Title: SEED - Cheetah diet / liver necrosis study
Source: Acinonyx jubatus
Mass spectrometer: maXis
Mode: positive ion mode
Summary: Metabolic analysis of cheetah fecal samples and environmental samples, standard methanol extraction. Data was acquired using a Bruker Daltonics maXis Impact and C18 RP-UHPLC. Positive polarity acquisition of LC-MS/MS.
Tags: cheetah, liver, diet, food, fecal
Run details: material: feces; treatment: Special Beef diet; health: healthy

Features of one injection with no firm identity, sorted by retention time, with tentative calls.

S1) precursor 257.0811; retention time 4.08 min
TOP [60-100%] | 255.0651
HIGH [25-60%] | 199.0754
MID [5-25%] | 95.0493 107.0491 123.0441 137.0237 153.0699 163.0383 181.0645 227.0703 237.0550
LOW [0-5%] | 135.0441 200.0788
[M+H]+ of C15H12O4, probably Dihydrodaidzein, O=C1c2ccc(O)cc2OCC1c1ccc(O)cc1.

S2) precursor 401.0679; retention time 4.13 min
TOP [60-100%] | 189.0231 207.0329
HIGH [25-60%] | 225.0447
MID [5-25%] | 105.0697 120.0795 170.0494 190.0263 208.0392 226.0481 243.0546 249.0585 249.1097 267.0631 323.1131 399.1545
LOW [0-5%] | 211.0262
Likely siloxane background ion.

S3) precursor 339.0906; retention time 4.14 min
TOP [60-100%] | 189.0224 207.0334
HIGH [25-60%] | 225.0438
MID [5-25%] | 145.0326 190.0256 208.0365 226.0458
Likely siloxane background ion.

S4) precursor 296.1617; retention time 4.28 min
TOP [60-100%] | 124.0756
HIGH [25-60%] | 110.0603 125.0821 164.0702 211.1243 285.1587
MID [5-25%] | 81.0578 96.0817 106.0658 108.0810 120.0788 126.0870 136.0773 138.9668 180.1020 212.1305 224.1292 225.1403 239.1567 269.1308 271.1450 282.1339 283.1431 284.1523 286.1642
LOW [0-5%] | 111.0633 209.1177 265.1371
Fragments with one fitting formula: 125.0821 C5H9N4+, 124.0756 C7H10NO+, 110.0603 C6H8NO+, 108.0810 C7H10N+. No formula scored well. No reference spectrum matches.

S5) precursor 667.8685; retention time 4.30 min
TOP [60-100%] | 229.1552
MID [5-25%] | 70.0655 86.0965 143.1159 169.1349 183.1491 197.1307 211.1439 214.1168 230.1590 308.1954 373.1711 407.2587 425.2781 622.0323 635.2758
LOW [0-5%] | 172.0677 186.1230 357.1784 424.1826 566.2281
Fragments with one fitting formula: 86.0965 C5H12N+, 70.0655 C4H8N+. No formula scored well. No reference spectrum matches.

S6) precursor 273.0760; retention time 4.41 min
TOP [60-100%] | 123.0442 [C7H7O2+]
HIGH [25-60%] | 95.0492 [C6H7O+] 107.0487 [C7H7O+] 151.0388 [C8H7O3+] 153.0185 [C7H5O4+] 179.0338 [C9H7O4+] 227.0705 [C14H11O3+]
MID [5-25%] | 121.0292 [C7H5O2+] 124.0467 181.0658 [C13H9O+] 199.0753 [C13H11O2+] 225.0549 [C14H9O3+] 226.0600 228.0720 255.0643 273.0752 [C15H13O5+ precursor]
LOW [0-5%] | 96.0535 180.0384 256.0721
[M+H]+ of C15H12O5; best candidate, uncertain: BIDD:ER0071, O=C1c2c(O)cc(O)cc2OCC1c1ccc(O)cc1. Likely class: Isoflavonoids.
Candidates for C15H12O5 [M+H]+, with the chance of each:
- BIDD:ER0071, O=C1c2c(O)cc(O)cc2OCC1c1ccc(O)cc1: 0.51
- 6-Hydroxydihydrodaidzein, O=C1c2cc(O)c(O)cc2OCC1c1ccc(O)cc1: 0.18
- 8-Hydroxydihydrodaidzein, O=C1c2ccc(O)c(O)c2OCC1c1ccc(O)cc1: 0.05
- 7,8-dihydroxy-3-(4-hydroxyphenyl)-3,4-dihydrochromen-2-one, O=C1Oc2c(ccc(O)c2O)CC1c1ccc(O)cc1: 0.04
- none of these: 0.22

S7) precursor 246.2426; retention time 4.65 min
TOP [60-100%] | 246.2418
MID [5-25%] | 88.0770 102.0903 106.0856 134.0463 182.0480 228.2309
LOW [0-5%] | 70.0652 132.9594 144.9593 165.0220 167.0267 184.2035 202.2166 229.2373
Ion formula C14H32NO2+; adduct and structure open. This scan alone may not settle the call.

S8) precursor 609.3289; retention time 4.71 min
TOP [60-100%] | 180.1020 [C10H14NO2+]
HIGH [25-60%] | 303.1706 [C17H23N2O3+]
MID [5-25%] | 124.0759 [C7H10NO+] 164.0709 [C9H10NO2+] 181.1053 182.0811 [C9H12NO3+] 287.1383 [C16H19N2O3+] 304.1736 317.1503 [C17H21N2O4+] 484.2428 485.2473
C33H45N4O7+; most likely C33H44N4O7 as [M+H]+. No structure assigned. Likely class: Tetrapyrroles and derivatives.
Candidates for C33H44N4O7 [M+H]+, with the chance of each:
- CCC1=C(C)C(Cc2[nH]c(Cc3[nH]c(CC4NC(=O)C(C)=C4CCO)c(C)c3CCC(=O)O)c(CCC(=O)O)c2C)NC1=O: 0.30
- CC=C1C(=O)NC(Cc2[nH]c(Cc3[nH]c(=CC4NC(=O)C(C)C4CC)c(=CO)c3CCC(=O)O)c(CCC(=O)O)c2C)C1C: 0.04
- CCC1C(=O)NC(Cc2[nH]c(Cc3[nH]c(C=C4NC(=O)C(C)C4CC)c(C)c3CCC(=O)O)c(CCC(=O)O)c2C)C1=CO: 0.04
- none of these: 0.62
